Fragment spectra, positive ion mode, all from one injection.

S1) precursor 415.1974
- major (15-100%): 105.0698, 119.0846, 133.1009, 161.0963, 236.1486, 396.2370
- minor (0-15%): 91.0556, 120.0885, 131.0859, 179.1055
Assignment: Low-mass fragments fit 133.1009 C10H13+, 131.0859 C10H11+, 119.0846 C9H11+, 105.0698 C8H9+. Retention time: 237 s.

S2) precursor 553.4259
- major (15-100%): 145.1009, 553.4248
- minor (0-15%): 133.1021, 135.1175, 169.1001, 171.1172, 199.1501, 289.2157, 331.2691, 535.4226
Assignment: Best ion formula, uncertain: C36H57O4+. Retention time: 406 s.

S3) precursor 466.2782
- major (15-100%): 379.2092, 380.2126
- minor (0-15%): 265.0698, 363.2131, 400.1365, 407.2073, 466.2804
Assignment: Best ion formula, uncertain: C23H41NNaO7+. This ion alone may not settle the call. Retention time: 286 s.
Peaks:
  466.2804 C23H41NNaO7+ (precursor)
  363.2131 C19H32NaO5+

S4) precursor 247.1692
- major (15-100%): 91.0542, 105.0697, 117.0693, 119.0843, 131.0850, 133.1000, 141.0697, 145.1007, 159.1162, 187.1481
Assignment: The ion is C16H23O2+. This scan alone may not settle the call. Retention time: 358 s.
Peaks:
  187.1481 C14H19+
  159.1162 C12H15+
  145.1007 C11H13+
  133.1000 C10H13+
  131.0850 C10H11+
  119.0843 C9H11+
  117.0693 C9H9+
  105.0697 C8H9+
  91.0542 C7H7+

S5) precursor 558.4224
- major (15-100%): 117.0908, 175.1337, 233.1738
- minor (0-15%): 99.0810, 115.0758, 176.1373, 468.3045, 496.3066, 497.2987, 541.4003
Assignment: [M+NH4]+ of C27H56O10; best candidate, uncertain: PPG (9), CC(O)COC(C)COC(C)COC(C)COC(C)COC(C)COC(C)COC(C)COC(C)CO. Likely class: Organooxygen compounds. Retention time: 347 s.
Peaks:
  233.1738 C12H25O4+
  117.0908 C6H13O2+
  115.0758 C6H11O2+
  99.0810 C6H11O+
Candidates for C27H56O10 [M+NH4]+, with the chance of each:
  PPG (9), CC(O)COC(C)COC(C)COC(C)COC(C)COC(C)COC(C)COC(C)COC(C)CO: 65%
  none of these: 35%

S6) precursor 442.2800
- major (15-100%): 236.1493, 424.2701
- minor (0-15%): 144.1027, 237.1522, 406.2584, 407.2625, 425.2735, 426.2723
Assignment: Best ion formula, uncertain: C23H40NO7+. Retention time: 268 s.
Peaks:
  424.2701 C23H38NO6+
  406.2584 C23H36NO5+
  236.1493 C10H22NO5+
  144.1027 C7H14NO2+

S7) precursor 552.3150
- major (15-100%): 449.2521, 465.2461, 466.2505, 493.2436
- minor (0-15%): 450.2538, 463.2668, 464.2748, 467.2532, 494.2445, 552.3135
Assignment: Best ion formula, uncertain: C27H47NNaO9+. Retention time: 319 s.

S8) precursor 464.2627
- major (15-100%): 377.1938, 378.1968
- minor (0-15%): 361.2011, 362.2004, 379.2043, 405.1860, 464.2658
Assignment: Best ion formula, uncertain: C23H39NNaO7+. This ion alone may not settle the call. Retention time: 271 s.
Peaks:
  464.2658 C23H39NNaO7+ (precursor)
  405.1860 C20H30NaO7+
  361.2011 C21H29O5+

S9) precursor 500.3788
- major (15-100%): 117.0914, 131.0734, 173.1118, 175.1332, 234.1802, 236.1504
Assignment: Best ion formula, uncertain: C24H54NO9+. Likely class: Organooxygen compounds. Retention time: 326 s.
Peaks:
  117.0914 C6H13O2+

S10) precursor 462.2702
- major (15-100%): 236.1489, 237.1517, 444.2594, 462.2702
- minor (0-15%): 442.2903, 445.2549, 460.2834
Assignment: Mass differences fit H2O to 444.2594. Candidate ion formulas, none certain: C22H40NO9+ (74% of fragment height). The first would be C22H39NO9 as [M+H]+. If C22H40NO9+: assigned ions: 444.2594 C22H38NO8+, 236.1489 C10H22NO5+. Retention time: 239 s.

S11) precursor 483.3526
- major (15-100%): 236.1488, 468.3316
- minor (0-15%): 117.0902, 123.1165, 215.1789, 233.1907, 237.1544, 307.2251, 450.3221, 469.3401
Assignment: Best ion formula, uncertain: C24H51O9+. This ion alone may not settle the call. Retention time: 329 s.

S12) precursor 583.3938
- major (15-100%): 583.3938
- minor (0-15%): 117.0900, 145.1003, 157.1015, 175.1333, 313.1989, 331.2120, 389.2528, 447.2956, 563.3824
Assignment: Low-mass fragments fit 157.1015 C12H13+, 145.1003 C11H13+. Retention time: 517 s.

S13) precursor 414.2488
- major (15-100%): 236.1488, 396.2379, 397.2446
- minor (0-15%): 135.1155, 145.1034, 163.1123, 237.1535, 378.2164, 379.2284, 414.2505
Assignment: Mass differences fit H2O to 396.2379. Low-mass fragments fit 163.1123 C11H15O+. Retention time: 240 s.

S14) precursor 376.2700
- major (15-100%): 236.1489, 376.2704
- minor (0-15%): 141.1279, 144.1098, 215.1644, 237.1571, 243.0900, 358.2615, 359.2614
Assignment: Best ion formula, uncertain: C19H38NO6+. Retention time: 309 s.
Peaks:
  376.2704 C19H38NO6+ (precursor)
  236.1489 C10H22NO5+
  215.1644 C12H23O3+

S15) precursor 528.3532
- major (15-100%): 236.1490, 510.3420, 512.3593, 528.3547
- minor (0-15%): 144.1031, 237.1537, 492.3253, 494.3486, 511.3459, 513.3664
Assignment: Ion C28H50NO8+, likely [M+H]+ of C28H49NO8; structure open. Retention time: 292 s.
Peaks:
  528.3547 C28H50NO8+ (precursor)
  510.3420 C28H48NO7+
  236.1490 C10H22NO5+

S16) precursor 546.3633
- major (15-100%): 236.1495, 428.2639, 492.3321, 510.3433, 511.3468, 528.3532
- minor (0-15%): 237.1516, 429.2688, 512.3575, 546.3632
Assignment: Ion C28H52NO9+, likely [M+H]+ of C28H51NO9; structure open. Retention time: 279 s.
Peaks:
  546.3632 C28H52NO9+ (precursor)
  528.3532 C28H50NO8+
  510.3433 C28H48NO7+
  492.3321 C28H46NO6+
  428.2639 C22H38NO7+
  236.1495 C10H22NO5+

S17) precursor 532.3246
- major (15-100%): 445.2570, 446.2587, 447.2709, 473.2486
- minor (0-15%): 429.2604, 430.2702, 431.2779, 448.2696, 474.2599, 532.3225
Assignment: Ion C28H47NNaO7+, likely [M+Na]+ of C28H47NO7; structure open. Retention time: 353 s.
Peaks:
  532.3225 C28H47NNaO7+ (precursor)
  473.2486 C25H38NaO7+

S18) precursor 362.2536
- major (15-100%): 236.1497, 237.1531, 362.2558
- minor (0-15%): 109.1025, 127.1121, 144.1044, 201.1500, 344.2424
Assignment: Mass differences fit H2O to 344.2424. Candidate ion formulas, none certain: C18H36NO6+ (57% of fragment height). The first would be C18H35NO6 as [M+H]+. If C18H36NO6+: fragments: 344.2424 C18H34NO5+, 236.1497 C10H22NO5+, 127.1121 C8H15O+. Retention time: 286 s.

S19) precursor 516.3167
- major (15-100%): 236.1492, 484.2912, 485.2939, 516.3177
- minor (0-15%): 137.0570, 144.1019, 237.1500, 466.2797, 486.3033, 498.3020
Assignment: Mass differences fit CH4O to 484.2912. Low-mass fragments fit 144.1019 C7H14NO2+. Retention time: 304 s.

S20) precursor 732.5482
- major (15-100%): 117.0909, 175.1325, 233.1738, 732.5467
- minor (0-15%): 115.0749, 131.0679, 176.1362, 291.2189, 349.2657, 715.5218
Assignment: Likely PPG (12), CC(O)COC(C)COC(C)COC(C)COC(C)COC(C)COC(C)COC(C)COC(C)COC(C)COC(C)COC(C)CO (C36H74O13, [M+NH4]+). Likely class: Organooxygen compounds. Retention time: 404 s.
Peaks:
  732.5467 C36H78NO13+ (precursor)
  715.5218 C36H75O13+
  291.2189 C18H29NO2+•
  233.1738 C12H25O4+
  117.0909 C6H13O2+
  115.0749 C6H11O2+
Candidates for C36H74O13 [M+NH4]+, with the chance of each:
  PPG (12), CC(O)COC(C)COC(C)COC(C)COC(C)COC(C)COC(C)COC(C)COC(C)COC(C)COC(C)COC(C)CO: 87%
  none of these: 13%

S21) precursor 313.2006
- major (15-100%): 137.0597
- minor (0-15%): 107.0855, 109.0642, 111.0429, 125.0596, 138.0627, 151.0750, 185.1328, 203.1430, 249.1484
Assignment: Ion C17H29O5+, likely [M+H]+ of C17H28O5; structure open. Retention time: 372 s.
Peaks:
  249.1484 C15H21O3+
  203.1430 C14H19O+
  151.0750 C9H11O2+
  137.0597 C8H9O2+
  125.0596 C7H9O2+
  111.0429 C6H7O2+
  109.0642 C7H9O+
Candidates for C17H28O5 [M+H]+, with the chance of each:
  methyl 9-(2-methoxy-3,4-dimethyl-5-oxofuran-2-yl)nonanoate, COC(=O)CCCCCCCCC1(OC)OC(=O)C(C)=C1C: 27%
  none of these: 73%

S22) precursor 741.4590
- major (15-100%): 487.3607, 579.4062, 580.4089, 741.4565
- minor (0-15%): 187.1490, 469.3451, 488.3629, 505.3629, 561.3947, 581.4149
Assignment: Mass differences fit C6H10O5 to 579.4062. Retention time: 453 s.

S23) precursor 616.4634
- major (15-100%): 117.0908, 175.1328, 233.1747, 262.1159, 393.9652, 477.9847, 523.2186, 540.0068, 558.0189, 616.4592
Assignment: [M+NH4]+ of C30H62O11; best candidate, uncertain: PPG (10), CC(O)COC(C)COC(C)COC(C)COC(C)COC(C)COC(C)COC(C)COC(C)COC(C)CO. Much of the strong signal is not assigned to this ion. Retention time: 367 s.

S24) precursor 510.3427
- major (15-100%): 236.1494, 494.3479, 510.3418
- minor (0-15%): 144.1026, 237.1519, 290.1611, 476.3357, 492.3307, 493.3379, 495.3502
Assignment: Best ion formula, uncertain: C28H48NO7+. Retention time: 353 s.
Peaks:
  510.3418 C28H48NO7+ (precursor)
  492.3307 C28H46NO6+
  290.1611 C13H24NO6+
  236.1494 C10H22NO5+
  144.1026 C7H14NO2+

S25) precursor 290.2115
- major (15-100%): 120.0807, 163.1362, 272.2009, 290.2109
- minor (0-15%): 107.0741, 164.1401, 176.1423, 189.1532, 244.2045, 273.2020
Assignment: Ion C18H28NO2+, likely [M+H]+ of C18H27NO2; structure open. Retention time: 269 s.
Peaks:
  290.2109 C18H28NO2+ (precursor)
  272.2009 C18H26NO+
  244.2045 C17H26N+
  176.1423 C12H18N+
  163.1362 C11H17N+•
  120.0807 C8H10N+

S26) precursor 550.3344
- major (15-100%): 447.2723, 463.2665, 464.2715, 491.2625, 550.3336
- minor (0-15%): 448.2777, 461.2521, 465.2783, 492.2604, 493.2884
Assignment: Ion C28H49NNaO8+, likely [M+Na]+ of C28H49NO8; structure open. This ion alone may not settle the call. Retention time: 325 s.
Peaks:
  550.3336 C28H49NNaO8+ (precursor)
  491.2625 C25H40NaO8+

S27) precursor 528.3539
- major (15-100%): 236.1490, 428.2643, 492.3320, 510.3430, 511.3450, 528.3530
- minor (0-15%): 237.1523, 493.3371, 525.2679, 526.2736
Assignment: Ion C28H50NO8+, likely [M+H]+ of C28H49NO8; structure open. Retention time: 322 s.
Peaks:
  528.3530 C28H50NO8+ (precursor)
  510.3430 C28H48NO7+
  492.3320 C28H46NO6+
  428.2643 C22H38NO7+
  236.1490 C10H22NO5+

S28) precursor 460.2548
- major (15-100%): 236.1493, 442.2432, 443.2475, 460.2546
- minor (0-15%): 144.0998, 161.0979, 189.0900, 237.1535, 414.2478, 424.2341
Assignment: Mass differences fit H2O to 442.2432, 2 H2O to 424.2341, CH2O2 to 414.2478. Retention time: 234 s.

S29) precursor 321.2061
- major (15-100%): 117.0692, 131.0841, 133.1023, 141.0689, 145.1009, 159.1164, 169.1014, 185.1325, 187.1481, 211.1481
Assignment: Ion C19H29O4+, likely [M+H]+ of C19H28O4; structure open. Retention time: 339 s.
Peaks:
  211.1481 C16H19+
  187.1481 C14H19+
  185.1325 C14H17+
  169.1014 C13H13+
  159.1164 C12H15+
  145.1009 C11H13+
  141.0689 C11H9+
  117.0692 C9H9+

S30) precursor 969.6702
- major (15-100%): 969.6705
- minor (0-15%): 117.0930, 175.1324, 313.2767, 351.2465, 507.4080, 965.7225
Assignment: The ion is C48H98NaO17+. This ion alone may not settle the call. Retention time: 472 s.

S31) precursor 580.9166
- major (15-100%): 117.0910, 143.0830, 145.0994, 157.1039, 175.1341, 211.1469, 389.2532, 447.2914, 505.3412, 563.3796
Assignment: Not annotated. Retention time: 518 s.

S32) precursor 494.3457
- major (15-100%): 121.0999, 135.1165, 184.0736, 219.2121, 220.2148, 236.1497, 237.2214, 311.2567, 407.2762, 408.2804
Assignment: Low-mass fragments fit 135.1165 C10H15+. Retention time: 421 s.

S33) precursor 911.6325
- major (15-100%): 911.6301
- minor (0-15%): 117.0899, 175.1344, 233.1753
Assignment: The ion is C45H92NaO16+. Likely class: Organooxygen compounds. This ion alone may not settle the call. Retention time: 458 s.
Peaks:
  911.6301 C45H92NaO16+ (precursor)
  233.1753 C12H25O4+
  117.0899 C6H13O2+

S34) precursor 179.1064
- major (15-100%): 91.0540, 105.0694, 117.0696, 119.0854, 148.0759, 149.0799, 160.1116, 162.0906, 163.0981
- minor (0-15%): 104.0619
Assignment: Ion C11H15O2+, likely [M+H]+ of C11H14O2; structure open. Retention time: 263 s.

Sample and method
Source given for the study: food metagenome
Mass spectrometer: maXis
Sample: setting: solid material, frozen; extract: ethanol-water (19:1); method: C18 reverse phase UHPLC, ESI positive, Bruker maXis impact HD; food category: food_source_NOS; material: Algae_dried
Data set: GFOP - Food - Beverage - Data set 1
